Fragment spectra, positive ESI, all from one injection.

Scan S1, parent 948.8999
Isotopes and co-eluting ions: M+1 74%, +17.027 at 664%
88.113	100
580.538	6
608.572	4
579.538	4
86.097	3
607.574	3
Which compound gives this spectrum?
Composition C60H118NO6+; not identified further. A better scan would help confirm this. It comes off at 17.6 min. Collision energy 25.

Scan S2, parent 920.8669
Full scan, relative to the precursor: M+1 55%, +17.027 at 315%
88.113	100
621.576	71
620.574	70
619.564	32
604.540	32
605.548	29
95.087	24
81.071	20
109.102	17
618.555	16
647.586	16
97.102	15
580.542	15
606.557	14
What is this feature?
Best ion formula, uncertain: C58H114NO6+. It comes off at 17.5 min. Collision energy 25.

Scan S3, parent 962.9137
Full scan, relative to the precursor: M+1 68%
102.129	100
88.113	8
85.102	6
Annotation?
Best ion formula, uncertain: C61H120NO6+. It comes off at 17.4 min. Collision energy 25.
Peak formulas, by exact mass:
  85.102 C6H13+

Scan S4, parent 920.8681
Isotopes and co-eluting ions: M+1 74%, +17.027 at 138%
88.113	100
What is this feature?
Best ion formula, uncertain: C58H114NO6+. It comes off at 17.3 min. Collision energy 25.

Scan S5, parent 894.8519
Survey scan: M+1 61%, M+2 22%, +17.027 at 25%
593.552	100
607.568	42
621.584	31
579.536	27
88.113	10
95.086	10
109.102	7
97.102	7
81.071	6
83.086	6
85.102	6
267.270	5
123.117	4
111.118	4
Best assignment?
Composition C56H112NO6+; not identified further. It comes off at 17.7 min. Collision energy 25.

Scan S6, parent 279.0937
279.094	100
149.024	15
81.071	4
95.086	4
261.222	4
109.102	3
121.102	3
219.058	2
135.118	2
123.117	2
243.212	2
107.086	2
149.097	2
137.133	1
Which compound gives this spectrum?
Best ion formula, uncertain: C18H16OP+. It comes off at 17.6 min. Collision energy 25.

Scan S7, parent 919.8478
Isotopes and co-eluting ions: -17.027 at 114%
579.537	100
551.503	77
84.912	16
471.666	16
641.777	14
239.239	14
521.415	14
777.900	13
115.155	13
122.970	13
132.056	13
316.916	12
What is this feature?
Best ion formula, uncertain: C57H111N2O6+. Another ion of the same compound would help confirm this. It comes off at 17.4 min. Collision energy 25.

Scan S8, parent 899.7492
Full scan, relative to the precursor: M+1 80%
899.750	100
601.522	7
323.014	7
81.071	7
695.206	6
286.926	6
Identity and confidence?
Composition C55H104KO6+; not identified further. Another ion of the same compound would help confirm this. It comes off at 17.3 min. Collision energy 25.

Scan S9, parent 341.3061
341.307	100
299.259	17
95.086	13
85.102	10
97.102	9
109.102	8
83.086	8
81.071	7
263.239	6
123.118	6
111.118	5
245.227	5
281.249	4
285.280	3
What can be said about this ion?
Likely formula C21H40O3 ([M+H]+, ion C21H41O3+). It comes off at 17.4 min. Collision energy 25.
Peak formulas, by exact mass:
  341.307 C21H41O3+ precursor
  285.280 C18H37O2+ loss of C3H4O
  281.249 C18H33O2+ loss of C3H8O
  263.239 C18H31O+ loss of C3H10O2
  123.118 C9H15+
  111.118 C8H15+
  109.102 C8H13+
  97.102 C7H13+
  95.086 C7H11+
  85.102 C6H13+
  83.086 C6H11+
  81.071 C6H9+

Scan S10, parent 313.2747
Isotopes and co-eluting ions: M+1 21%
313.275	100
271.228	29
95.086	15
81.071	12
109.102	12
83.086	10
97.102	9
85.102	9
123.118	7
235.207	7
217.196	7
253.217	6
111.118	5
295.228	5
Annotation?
Composition C19H37O3+; not identified further. It comes off at 17.5 min. Collision energy 25.
Peak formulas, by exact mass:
  313.275 C19H37O3+ precursor
  253.217 C16H29O2+ loss of C3H8O
  235.207 C16H27O+ loss of C3H10O2
  217.196 C16H25+ loss of C3H12O3
  123.118 C9H15+
  111.118 C8H15+
  109.102 C8H13+
  97.102 C7H13+
  95.086 C7H11+
  85.102 C6H13+
  83.086 C6H11+
  81.071 C6H9+

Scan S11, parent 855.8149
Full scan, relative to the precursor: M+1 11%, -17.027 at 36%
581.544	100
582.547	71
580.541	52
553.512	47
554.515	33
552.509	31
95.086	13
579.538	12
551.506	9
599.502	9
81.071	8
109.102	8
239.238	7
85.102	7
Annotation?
Small ions: 109.102 C8H13+, 95.086 C7H11+, 85.102 C6H13+, 81.071 C6H9+. It comes off at 17.7 min. Collision energy 25.

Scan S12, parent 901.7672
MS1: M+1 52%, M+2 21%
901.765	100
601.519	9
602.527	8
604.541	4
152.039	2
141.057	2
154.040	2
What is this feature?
Composition C55H106KO6+; not identified further. Another ion of the same compound would help confirm this. It comes off at 17.6 min. Collision energy 25.

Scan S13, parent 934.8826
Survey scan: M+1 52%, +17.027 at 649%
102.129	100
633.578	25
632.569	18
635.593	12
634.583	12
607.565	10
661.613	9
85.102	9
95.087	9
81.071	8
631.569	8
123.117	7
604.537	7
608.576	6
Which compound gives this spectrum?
Composition C59H116NO6+; not identified further. A better scan would help confirm this. It comes off at 17.7 min. Collision energy 25.
Peak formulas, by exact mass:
  123.117 C9H15+
  95.087 C7H11+
  85.102 C6H13+
  81.071 C6H9+

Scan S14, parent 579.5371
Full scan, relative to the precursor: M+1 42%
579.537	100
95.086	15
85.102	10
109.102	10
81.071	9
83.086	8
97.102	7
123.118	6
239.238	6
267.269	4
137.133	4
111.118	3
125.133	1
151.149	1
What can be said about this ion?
Likely formula C37H72O5 ([M+H-H2O]+, ion C37H71O4+). It comes off at 17.5 min. Collision energy 25.
Peak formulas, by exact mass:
  579.537 C37H71O4+ precursor
  151.149 C11H19+
  137.133 C10H17+
  125.133 C9H17+
  123.118 C9H15+
  111.118 C8H15+
  109.102 C8H13+
  97.102 C7H13+
  95.086 C7H11+
  85.102 C6H13+
  83.086 C6H11+
  81.071 C6H9+

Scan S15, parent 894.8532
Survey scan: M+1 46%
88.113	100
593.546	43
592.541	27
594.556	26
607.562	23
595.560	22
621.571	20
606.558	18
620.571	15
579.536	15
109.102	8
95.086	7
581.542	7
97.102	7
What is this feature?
Composition C56H112NO6+; not identified further. A better scan would help confirm this. It comes off at 17.4 min. Collision energy 25.

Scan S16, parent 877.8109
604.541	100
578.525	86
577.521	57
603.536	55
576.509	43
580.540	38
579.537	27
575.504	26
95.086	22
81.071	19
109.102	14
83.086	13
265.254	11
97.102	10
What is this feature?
Best ion formula, uncertain: C55H106NO6+. What was isolated is the M+1 isotope of that ion. It comes off at 17.6 min. Collision energy 25.

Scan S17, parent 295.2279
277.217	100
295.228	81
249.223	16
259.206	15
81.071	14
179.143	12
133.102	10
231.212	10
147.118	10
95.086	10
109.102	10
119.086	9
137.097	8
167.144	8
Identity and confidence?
Likely formula C18H30O3 ([M+H]+, ion C18H31O3+). It comes off at 17.4 min. Collision energy 25.

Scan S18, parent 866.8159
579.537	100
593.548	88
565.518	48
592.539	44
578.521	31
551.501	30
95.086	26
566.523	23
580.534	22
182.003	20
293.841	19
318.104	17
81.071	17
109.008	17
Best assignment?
Best ion formula, uncertain: C54H106NO6+. What was isolated is the M+2 isotope of that ion. It comes off at 17.4 min. Collision energy 25.

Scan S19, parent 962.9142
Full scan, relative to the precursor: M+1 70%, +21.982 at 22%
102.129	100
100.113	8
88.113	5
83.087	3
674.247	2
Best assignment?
Best ion formula, uncertain: C61H120NO6+. A better scan would help confirm this. It comes off at 17.6 min. Collision energy 25.

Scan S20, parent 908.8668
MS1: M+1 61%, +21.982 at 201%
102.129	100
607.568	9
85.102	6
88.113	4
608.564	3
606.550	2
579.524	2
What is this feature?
Best ion formula, uncertain: C57H114NO6+. Likely class: Glycerolipids. It comes off at 17.3 min. Collision energy 25.
Peak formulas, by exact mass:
  85.102 C6H13+

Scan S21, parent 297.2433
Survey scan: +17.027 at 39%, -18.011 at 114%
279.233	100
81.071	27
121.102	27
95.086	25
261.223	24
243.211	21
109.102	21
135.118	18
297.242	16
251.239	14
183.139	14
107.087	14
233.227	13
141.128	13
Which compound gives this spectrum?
Composition C18H33O3+; not identified further. It comes off at 17.5 min. Collision energy 25.
Peak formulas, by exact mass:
  297.242 C18H33O3+ precursor
  261.223 C18H29O+ loss of 2 H2O
  251.239 C17H31O+ loss of CH2O2
  183.139 C11H19O2+
  141.128 C9H17O+
  135.118 C10H15+
  121.102 C9H13+
  109.102 C8H13+
  107.087 C8H11+
  95.086 C7H11+
  81.071 C6H9+

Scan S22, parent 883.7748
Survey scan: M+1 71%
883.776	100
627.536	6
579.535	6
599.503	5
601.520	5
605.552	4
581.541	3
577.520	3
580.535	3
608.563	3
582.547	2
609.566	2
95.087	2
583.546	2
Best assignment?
Likely formula C55H104O6 ([M+Na]+, ion C55H104NaO6+). A better scan would help confirm this. It comes off at 17.4 min. Collision energy 25.
Peak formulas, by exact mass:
  883.776 C55H104NaO6+ precursor
  627.536 C39H72NaO4+
  605.552 C37H74NaO4+
  601.520 C37H70NaO4+
  583.546 C38H72NaO2+
  579.535 C35H72NaO4+
  577.520 C35H70NaO4+
  95.087 C7H11+

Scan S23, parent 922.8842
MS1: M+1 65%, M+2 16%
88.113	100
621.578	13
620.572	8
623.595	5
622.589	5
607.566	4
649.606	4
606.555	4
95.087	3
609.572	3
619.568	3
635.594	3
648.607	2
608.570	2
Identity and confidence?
Best ion formula, uncertain: C58H116NO6+. It comes off at 17.7 min. Collision energy 25.

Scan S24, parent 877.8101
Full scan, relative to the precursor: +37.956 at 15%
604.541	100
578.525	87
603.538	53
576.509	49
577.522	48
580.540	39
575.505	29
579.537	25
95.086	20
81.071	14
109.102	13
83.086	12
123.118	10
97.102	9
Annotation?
Composition C55H106NO6+; not identified further. What was isolated is the M+1 isotope of that ion. It comes off at 17.7 min. Collision energy 25.

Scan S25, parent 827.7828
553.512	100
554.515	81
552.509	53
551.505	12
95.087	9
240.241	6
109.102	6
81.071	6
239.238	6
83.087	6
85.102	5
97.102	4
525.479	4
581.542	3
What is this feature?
Small ions: 109.102 C8H13+, 95.087 C7H11+, 83.087 C6H11+, 81.071 C6H9+. It comes off at 17.5 min. Collision energy 25.

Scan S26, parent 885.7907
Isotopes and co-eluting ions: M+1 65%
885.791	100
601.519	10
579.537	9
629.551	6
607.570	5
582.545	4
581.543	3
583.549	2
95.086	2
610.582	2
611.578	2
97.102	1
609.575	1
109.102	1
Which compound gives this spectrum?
Composition C55H106NaO6+; not identified further. It comes off at 17.6 min. Collision energy 25.
Peak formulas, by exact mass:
  885.791 C55H106NaO6+ precursor
  629.551 C39H74NaO4+
  611.578 C40H76NaO2+
  583.549 C38H72NaO2+
  109.102 C8H13+
  97.102 C7H13+
  95.086 C7H11+

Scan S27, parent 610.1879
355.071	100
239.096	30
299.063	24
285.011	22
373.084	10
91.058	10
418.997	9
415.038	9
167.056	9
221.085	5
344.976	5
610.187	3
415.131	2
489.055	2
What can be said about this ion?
Likely siloxane background ion. It comes off at 17.5 min. Collision energy 25.

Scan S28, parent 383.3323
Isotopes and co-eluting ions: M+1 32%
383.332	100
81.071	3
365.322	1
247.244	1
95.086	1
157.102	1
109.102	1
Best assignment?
[M+H]+ of C27H42O; best candidate, uncertain: 3,5-cholestadien-7-one, CC(C)CCCC(C)C1CCC2C3C(=O)C=C4C=CCCC4(C)C3CCC12C. It comes off at 17.5 min. Collision energy 25.
Peak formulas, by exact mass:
  383.332 C27H43O+ precursor
  365.322 C27H41+ loss of H2O
  247.244 C18H31+
  157.102 C12H13+
  109.102 C8H13+
  95.086 C7H11+
  81.071 C6H9+
Structure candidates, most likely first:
  3,5-cholestadien-7-one, CC(C)CCCC(C)C1CCC2C3C(=O)C=C4C=CCCC4(C)C3CCC12C as [M+H]+ (51%)
  CC(C)CCCC(C)C1CCC2C3=CC=C4CC(=O)CCC4(C)C3CCC21C as [M+H]+ (13%)
  7-Oxocholesterol, CC(C)CCCC(C)C1CCC2C3C(=O)C=C4CC(O)CCC4(C)C3CCC12C as [M+H-H2O]+ (4%)
  CC(C)CCCC(C)C1CCC2C3C(C=O)=C4C=CCCC4(C)C3CCC12C as [M+H]+ (4%)
  something else (28%)

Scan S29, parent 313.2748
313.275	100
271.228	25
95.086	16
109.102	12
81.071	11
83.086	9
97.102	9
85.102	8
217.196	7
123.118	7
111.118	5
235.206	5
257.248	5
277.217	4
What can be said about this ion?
Composition C19H37O3+; not identified further. May be an in-source fragment. It comes off at 17.6 min. Collision energy 25.
Peak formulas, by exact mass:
  313.275 C19H37O3+ precursor
  123.118 C9H15+
  111.118 C8H15+
  109.102 C8H13+
  97.102 C7H13+
  95.086 C7H11+
  85.102 C6H13+
  83.086 C6H11+
  81.071 C6H9+

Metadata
Species: Mus musculus
Instrument: Thermo Q Exactive Plus Orbitrap
Time: 16 weeks
Method: positive mode, reversed phase C18
Genotype: wild type
Material: liver
Treatment: high-fat diet
Sample: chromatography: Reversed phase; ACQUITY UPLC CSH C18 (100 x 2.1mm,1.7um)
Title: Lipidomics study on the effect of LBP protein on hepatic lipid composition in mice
